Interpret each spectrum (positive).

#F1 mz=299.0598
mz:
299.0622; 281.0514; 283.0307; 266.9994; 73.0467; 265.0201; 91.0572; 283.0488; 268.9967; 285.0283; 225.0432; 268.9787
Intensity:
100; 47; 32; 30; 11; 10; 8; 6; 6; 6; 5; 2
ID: Likely metal adduct ion. Confidence 0.52. RT = 1.8 min Energy setting: 35.

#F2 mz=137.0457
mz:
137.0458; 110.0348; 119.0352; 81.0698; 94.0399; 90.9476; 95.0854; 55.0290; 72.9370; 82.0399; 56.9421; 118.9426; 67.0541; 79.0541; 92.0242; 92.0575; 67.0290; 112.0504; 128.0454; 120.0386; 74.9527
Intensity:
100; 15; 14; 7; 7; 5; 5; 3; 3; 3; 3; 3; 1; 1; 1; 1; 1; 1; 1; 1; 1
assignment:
C5H5N4O+ (precursor); C4H4N3O+ (HCN lost); C5H3N4+ (H2O lost); -; C4H4N3+ (HNCO lost); -; -; C2H3N2+ (C3H2N2O lost); -; C3H4N3+ (C2HNO lost); -; -; -; -; C4H2N3+ (CH3NO lost); -; C3H3N2+ (C2H2N2O lost); -; -; -; -
ID: [M+H]+ of C5H4N4O; probably Hypoxanthine, Oc1ncnc2nc[nH]c12 or a near isomer. Class: Imidazopyrimidines. Confidence 0.71. RT = 2.0 min Energy setting: 35.
Candidates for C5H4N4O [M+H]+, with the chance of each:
  Hypoxanthine, Oc1ncnc2nc[nH]c12 0.43
  something else 0.57

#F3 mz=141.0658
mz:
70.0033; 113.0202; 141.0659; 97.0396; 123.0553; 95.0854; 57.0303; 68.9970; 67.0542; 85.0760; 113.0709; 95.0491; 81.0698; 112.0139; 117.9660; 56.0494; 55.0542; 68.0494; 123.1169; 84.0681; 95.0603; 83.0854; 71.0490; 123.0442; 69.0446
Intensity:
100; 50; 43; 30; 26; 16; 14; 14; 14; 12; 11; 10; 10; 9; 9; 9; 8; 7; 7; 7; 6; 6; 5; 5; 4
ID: Tentative composition C6H9N2O2+. Some main peaks are unassigned, so the spectrum may be mixed. The spectrum may be mixed. RT = 2.1 min Energy setting: 35.

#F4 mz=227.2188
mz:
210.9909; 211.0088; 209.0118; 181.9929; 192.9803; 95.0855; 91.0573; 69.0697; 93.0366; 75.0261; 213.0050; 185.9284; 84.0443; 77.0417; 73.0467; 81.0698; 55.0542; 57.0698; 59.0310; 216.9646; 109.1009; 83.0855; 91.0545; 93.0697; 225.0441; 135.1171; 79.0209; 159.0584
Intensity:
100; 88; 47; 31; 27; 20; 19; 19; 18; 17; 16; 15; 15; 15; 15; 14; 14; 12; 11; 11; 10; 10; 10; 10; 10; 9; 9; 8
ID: Not annotated. The spectrum may be mixed. RT = 2.2 min Energy setting: 35.

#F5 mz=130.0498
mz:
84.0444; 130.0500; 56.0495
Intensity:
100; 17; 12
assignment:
C4H6NO+ (CH2O2 lost); C5H8NO3+ (precursor); C3H6N+ (C2H2O3 lost)
ID: Likely formula C5H7NO3 ([M+H]+, ion C5H8NO3+). Class: Carboxylic acids and derivatives. Confidence 0.77. RT = 2.2 min Energy setting: 35.
Candidates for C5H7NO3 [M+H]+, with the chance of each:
  Pyroglutamic acid, O=C1CCC(C(=O)O)N1 0.32
  4-Oxoproline, O=C1CNC(C(=O)O)C1 0.08
  3-methyl-4-oxoazetidine-2-carboxylic acid, CC1C(=O)NC1C(=O)O 0.07
  something else 0.53

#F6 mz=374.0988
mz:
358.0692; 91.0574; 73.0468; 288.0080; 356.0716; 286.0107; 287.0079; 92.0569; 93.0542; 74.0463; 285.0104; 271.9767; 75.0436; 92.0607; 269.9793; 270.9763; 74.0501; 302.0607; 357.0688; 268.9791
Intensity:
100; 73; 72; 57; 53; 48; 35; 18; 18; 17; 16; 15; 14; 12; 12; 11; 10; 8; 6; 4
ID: Low-mass fragments fit 93.0542 C3H9O3+, 75.0436 C3H7O2+. RT = 2.2 min Energy setting: 35.

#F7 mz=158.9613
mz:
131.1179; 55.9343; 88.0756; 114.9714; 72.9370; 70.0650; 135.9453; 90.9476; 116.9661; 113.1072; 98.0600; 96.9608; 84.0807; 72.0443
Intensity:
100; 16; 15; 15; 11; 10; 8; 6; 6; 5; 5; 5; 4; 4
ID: Likely iron adduct ion: FeC3H5NO3+. Confidence 0.97. The spectrum may be mixed. RT = 2.5 min Energy setting: 35.

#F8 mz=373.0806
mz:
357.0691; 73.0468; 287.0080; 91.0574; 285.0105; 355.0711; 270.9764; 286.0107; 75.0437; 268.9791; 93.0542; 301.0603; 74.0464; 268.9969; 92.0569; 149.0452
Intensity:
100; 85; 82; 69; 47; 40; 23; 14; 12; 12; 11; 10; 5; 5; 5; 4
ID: Likely siloxane background ion. Confidence 0.95. The spectrum may be mixed. RT = 2.5 min Energy setting: 35.

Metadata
Source: Homo sapiens
Mass spectrometer: Thermo Orbitrap Fusion Lumos Tribrid
Material: pre-infusion CD19 CAR-T cells
Clinical group: leukemia
Method: reversed-phase positive mode
Sample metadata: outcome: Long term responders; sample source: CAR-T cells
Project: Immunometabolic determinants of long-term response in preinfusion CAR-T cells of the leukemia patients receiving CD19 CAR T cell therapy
